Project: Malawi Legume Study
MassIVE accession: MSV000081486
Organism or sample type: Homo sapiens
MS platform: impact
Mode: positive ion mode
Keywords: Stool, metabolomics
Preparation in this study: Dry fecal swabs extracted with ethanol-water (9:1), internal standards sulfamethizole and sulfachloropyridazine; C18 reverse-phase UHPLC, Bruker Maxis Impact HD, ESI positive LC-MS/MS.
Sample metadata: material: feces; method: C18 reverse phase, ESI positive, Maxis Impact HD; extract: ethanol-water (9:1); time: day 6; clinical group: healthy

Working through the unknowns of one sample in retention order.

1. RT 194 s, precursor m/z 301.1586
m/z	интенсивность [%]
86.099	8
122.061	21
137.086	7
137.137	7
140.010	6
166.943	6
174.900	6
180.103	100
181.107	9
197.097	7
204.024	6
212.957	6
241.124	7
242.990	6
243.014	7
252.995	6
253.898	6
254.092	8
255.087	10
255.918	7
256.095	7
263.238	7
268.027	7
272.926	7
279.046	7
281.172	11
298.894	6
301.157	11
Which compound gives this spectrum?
C17H21N2O3+; most likely C17H20N2O3 as [M+H]+. No structure assigned. A better scan would help confirm this.
Peak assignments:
- 86.099 C5H12N+
- 122.061 C7H8NO+
- 180.103 C10H14NO2+
- 197.097 C14H13O+
- 241.124 C16H17O2+ loss of CH4N2O

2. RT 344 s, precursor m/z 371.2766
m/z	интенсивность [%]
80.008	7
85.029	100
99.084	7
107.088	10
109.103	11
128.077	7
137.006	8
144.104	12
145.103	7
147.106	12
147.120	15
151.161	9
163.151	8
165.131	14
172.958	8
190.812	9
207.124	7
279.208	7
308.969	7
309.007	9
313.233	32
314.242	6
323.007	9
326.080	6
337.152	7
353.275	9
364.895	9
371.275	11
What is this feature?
Fragments with one fitting formula: 145.103 C11H13+, 109.103 C8H13+, 107.088 C8H11+.

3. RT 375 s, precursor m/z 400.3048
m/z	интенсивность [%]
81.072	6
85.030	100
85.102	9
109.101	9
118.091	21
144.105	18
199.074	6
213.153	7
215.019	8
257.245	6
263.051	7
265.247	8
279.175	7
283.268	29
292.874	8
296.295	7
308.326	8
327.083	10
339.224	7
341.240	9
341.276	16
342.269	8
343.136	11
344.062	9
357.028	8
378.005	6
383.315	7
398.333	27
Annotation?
Fragments with one fitting formula: 85.102 C6H13+, 85.030 C4H5O2+, 81.072 C6H9+. Tentative formulas, best first: C22H42NO5+ 0.13.

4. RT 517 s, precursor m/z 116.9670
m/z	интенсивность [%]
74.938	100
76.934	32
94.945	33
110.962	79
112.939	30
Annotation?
Reads as inorganic or metal-containing ion. A better scan would help confirm this.
